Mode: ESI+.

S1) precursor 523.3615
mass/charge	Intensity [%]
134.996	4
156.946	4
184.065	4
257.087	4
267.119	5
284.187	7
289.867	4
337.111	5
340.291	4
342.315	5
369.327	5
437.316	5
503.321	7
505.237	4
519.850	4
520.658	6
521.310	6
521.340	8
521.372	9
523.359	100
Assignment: Tentative composition C28H52NaO7+. A better scan would help confirm this. Retention 7.6 min.

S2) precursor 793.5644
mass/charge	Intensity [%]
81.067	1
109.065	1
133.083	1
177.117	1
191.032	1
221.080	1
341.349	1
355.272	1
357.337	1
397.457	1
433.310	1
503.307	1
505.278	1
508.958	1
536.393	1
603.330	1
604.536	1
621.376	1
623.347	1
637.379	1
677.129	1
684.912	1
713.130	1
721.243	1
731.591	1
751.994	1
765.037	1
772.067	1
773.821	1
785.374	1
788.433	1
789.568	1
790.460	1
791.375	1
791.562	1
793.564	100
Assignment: Tentative composition C40H82NaO13+. This ion alone may not settle the call. Retention 7.6 min.

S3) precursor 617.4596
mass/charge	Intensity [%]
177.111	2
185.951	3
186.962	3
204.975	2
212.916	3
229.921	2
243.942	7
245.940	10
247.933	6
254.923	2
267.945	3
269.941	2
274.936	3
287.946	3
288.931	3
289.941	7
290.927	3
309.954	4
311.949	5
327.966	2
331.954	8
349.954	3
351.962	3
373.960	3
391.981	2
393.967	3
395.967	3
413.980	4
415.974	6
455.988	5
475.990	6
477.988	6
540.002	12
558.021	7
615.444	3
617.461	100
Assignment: Tentative composition C32H66NaO9+. This ion alone may not settle the call. Retention 7.7 min.

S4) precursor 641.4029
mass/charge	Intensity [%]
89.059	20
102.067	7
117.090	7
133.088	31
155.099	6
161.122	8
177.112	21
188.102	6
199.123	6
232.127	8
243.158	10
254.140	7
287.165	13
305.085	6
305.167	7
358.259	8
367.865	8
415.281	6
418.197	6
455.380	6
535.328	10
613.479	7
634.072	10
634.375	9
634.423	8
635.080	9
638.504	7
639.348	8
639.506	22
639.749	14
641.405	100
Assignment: Tentative composition C36H58NaO8+. Retention 7.7 min.

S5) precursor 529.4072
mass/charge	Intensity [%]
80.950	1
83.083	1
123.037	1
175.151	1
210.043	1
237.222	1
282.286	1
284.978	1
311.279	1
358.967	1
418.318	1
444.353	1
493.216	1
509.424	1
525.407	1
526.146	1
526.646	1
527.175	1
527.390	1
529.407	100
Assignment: The ion is C28H58NaO7+. This ion alone may not settle the call. Retention 7.8 min.

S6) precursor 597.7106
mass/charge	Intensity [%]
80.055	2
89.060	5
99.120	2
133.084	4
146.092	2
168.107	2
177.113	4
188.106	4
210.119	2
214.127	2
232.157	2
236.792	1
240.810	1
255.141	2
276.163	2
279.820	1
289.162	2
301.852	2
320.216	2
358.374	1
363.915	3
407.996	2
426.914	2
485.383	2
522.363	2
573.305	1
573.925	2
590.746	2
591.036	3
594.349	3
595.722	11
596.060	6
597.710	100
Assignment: Fragments with one fitting formula: 146.092 C5H12N3O2+, 89.060 C4H9O2+. Possible markers: 89.060 (polyethylene glycol unit). Formula: undetermined. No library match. Retention 7.8 min.

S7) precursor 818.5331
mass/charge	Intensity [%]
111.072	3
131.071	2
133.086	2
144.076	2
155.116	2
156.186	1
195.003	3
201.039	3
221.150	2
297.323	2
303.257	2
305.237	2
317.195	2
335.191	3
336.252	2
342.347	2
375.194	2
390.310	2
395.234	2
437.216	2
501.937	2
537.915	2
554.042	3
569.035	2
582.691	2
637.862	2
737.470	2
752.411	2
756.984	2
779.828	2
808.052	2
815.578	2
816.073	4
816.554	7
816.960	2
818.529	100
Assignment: Tentative composition C46H77NO9P+. A better scan would help confirm this. Retention 7.8 min.

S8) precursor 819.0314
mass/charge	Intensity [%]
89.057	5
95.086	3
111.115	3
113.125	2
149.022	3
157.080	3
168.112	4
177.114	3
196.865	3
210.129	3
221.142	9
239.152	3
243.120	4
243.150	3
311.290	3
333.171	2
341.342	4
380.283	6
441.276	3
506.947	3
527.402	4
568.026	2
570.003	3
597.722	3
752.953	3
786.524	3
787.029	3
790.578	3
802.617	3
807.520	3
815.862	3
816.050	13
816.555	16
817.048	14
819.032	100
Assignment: Fragments with one fitting formula: 168.112 C8H14N3O+, 95.086 C7H11+. Formula: undetermined. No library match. Retention 7.8 min.

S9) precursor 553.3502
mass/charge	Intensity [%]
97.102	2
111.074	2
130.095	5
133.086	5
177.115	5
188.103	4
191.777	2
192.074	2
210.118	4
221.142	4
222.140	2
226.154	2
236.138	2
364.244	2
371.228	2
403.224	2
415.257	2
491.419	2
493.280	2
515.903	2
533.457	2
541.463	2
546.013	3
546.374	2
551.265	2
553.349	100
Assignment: Tentative composition C32H50NaO6+. A better scan would help confirm this. Retention 7.9 min.

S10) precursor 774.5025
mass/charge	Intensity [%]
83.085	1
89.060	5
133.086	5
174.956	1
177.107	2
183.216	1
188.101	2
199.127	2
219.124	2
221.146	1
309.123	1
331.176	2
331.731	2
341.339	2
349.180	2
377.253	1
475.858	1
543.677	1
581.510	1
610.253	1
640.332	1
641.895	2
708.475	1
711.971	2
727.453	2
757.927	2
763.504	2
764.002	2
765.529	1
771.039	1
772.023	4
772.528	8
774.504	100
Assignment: Fragments with one fitting formula: 133.086 C6H13O3+, 89.060 C4H9O2+, 83.085 C6H11+. Possible markers: 133.086 (polyethylene glycol unit), 89.060 (polyethylene glycol unit). Formula: undetermined. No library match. Retention 7.9 min.

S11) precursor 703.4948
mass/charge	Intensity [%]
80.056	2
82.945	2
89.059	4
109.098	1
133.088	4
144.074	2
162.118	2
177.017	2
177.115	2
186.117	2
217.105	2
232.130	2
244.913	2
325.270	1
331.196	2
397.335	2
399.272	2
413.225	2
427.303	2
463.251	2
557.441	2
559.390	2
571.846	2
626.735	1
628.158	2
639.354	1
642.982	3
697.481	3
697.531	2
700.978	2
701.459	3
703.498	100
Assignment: Tentative composition C36H72NaO11+. A better scan would help confirm this. Retention 7.9 min.

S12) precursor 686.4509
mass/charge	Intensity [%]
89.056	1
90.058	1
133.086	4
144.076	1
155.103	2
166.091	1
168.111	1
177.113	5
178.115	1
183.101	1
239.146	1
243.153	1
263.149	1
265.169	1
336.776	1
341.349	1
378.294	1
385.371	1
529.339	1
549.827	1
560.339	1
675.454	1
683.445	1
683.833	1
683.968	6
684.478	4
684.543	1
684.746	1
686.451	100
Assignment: Fragments with one fitting formula: 144.076 C5H10N3O2+, 133.086 C6H13O3+. Possible markers: 133.086 (polyethylene glycol unit). Formula: undetermined. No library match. Retention 7.9 min.

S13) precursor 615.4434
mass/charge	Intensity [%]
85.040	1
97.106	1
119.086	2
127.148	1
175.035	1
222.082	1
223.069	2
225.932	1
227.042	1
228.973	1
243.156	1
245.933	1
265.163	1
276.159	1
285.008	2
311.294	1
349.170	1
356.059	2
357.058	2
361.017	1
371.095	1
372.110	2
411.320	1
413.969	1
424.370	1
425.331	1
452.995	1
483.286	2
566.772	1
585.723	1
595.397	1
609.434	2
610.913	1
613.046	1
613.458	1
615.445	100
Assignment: The ion is C32H64NaO9+. This ion alone may not settle the call. Retention 8.0 min.

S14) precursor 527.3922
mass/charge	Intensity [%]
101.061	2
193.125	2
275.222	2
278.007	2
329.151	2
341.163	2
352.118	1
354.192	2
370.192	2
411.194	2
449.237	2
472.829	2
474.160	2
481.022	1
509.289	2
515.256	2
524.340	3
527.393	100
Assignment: Tentative composition C28H56NaO7+. This ion alone may not settle the call. Retention 8.0 min.

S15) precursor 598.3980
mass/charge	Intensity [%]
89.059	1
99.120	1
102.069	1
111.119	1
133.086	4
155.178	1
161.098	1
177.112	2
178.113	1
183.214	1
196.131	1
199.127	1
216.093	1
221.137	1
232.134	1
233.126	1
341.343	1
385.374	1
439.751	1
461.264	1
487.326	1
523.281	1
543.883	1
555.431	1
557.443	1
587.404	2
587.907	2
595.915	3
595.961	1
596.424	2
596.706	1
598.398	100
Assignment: Fragments with one fitting formula: 133.086 C6H13O3+, 89.059 C4H9O2+. Possible markers: 133.086 (polyethylene glycol unit), 89.059 (polyethylene glycol unit). Formula: undetermined. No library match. Retention 8.0 min.
